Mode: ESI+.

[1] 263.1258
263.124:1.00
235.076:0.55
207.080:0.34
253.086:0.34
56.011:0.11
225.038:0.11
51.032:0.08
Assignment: Best ion formula, uncertain: C13H20NaO4+. A better scan would help confirm this. Retention 190 s.

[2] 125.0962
55.055:1.00 [C4H7+ (C4H6O lost)]
125.096:0.99 [C8H13O+ (precursor)]
84.960:0.57
81.070:0.48 [C6H9+ (C2H4O lost)]
97.101:0.45 [C7H13+ (CO lost)]
79.055:0.28 [C6H7+ (C2H6O lost)]
69.070:0.27 [C5H9+ (C3H4O lost)]
67.055:0.21 [C5H7+ (C3H6O lost)]
107.086:0.21 [C8H11+ (H2O lost)]
55.018:0.15 [C3H3O+ (C5H10 lost)]
56.965:0.14
83.049:0.13 [C5H7O+ (C3H6 lost)]
83.086:0.12 [C6H11+ (C2H2O lost)]
102.970:0.08
Assignment: C8H13O+; most likely C8H12O as [M+H]+. No structure assigned. (p = 0.79). Retention 191 s.

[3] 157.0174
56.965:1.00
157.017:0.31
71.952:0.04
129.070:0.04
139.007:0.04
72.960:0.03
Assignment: Reads as inorganic or metal-containing ion. (p = 0.80). Retention 192 s.

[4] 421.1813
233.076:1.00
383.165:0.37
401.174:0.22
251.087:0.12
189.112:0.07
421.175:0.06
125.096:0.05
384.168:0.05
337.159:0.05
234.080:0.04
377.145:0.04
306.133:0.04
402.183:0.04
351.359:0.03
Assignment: Losses from the precursor: HF to 401.174. Fragments with one fitting formula: 125.096 C8H13O+. Retention 192 s.

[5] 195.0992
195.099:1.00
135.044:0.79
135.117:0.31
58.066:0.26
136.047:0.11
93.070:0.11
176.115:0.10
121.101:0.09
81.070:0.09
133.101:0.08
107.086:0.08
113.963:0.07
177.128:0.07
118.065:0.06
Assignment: Best ion formula, uncertain: C9H16NaO3+. The call may need more than this one scan. Retention 192 s.

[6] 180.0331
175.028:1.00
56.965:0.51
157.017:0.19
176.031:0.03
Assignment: Probably not a sample metabolite as such: calcium adduct ion, CaC7H10NO2+. (p = 0.60). Retention 193 s.

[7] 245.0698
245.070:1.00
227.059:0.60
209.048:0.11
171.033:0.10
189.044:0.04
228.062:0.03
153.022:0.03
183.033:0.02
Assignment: Reads as metal adduct ion. (p = 0.92). Retention 193 s.

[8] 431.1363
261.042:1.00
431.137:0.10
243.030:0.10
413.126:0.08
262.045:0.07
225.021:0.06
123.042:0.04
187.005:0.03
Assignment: Formula candidates: C18H24N4NaO5S+ (91% of fragment height). Retention 193 s.

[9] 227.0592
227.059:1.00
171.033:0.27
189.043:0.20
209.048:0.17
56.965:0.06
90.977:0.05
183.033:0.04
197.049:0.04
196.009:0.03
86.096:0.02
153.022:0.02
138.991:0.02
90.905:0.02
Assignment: Reads as metal adduct ion. (p = 0.97). Retention 195 s.

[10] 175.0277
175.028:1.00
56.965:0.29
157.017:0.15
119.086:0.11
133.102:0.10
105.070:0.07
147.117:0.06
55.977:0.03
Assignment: Losses from the precursor: H2O to 157.017. Retention 195 s.

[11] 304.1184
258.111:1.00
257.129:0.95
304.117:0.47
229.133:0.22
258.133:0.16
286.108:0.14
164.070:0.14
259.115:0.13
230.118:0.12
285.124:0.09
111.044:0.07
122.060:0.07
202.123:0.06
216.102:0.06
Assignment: Losses from the precursor: H2O to 286.108, C2H2O3 to 230.118. Fragments with one fitting formula: 122.060 C7H8NO+, 111.044 C6H7O2+. Retention 199 s.

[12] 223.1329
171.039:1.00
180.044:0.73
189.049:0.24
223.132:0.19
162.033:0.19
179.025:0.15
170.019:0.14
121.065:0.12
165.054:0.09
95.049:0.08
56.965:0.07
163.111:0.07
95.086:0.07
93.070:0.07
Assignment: Ion formula C13H19O3+; adduct and structure open. A better scan would help confirm this. Some main peaks are unassigned, so the spectrum may be mixed. Retention 201 s.

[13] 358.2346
358.234:1.00 [C17H32N3O5+ (precursor)]
186.149:0.16 [C10H20NO2+ (C7H12N2O3 lost)]
340.223:0.13 [C17H30N3O4+ (H2O lost)]
168.139:0.08 [C10H18NO+ (C7H14N2O4 lost)]
340.064:0.08
87.044:0.05 [C4H7O2+]
104.070:0.03 [C4H10NO2+]
326.207:0.03 [C16H28N3O4+ (CH4O lost)]
146.092:0.02 [C5H12N3O2+]
306.759:0.02
341.226:0.02
211.145:0.02 [C11H19N2O2+ (C6H13NO3 lost)]
194.235:0.02
Assignment: Best ion formula, uncertain: C17H32N3O5+. A better scan would help confirm this. (p = 0.79). Retention 202 s.

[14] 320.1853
302.175:1.00 [C18H24NO3+ (H2O lost)]
320.186:0.87 [C18H26NO4+ (precursor)]
239.071:0.34
315.054:0.11
303.180:0.09
211.076:0.09
274.181:0.08 [C17H24NO2+ (CH2O2 lost)]
193.867:0.06
154.879:0.05
86.043:0.05
Assignment: C18H26NO4+; most likely C18H25NO4 as [M+H]+. No structure assigned. (p = 0.74). Retention 202 s.

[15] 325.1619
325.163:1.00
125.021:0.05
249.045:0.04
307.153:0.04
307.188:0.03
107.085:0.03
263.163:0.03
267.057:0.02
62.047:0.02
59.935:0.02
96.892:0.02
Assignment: Best ion formula, uncertain: C15H26NaO6+. A better scan would help confirm this. Retention 203 s.

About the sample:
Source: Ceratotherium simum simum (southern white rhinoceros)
Mass spectrometer: Q Exactive
Latitude and longitude as deposited: 32.88 N, 117.23 W
Health: healthy
Sex: female
Setting: zoo
Extract: methanol-water (1:1)
Material: feces
Method: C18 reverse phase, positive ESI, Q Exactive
Data set: SD Zoo - Rhino fecal samples 2019
Repository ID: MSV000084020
